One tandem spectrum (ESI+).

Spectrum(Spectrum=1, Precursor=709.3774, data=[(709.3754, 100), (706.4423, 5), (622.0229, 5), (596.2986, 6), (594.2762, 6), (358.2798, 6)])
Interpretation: Tentative composition C35H58NaO13+. This ion alone may not settle the call. Elutes at 5.5 min.

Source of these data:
Organism or sample type: Acinonyx jubatus
Mass spectrometer: maXis
Study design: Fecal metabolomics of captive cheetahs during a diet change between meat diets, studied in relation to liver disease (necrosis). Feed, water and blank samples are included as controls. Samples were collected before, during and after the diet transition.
Treatment: original diet (Special Beef)
Material: feces
Method: C18 positive ESI maXis
Health: healthy
Study: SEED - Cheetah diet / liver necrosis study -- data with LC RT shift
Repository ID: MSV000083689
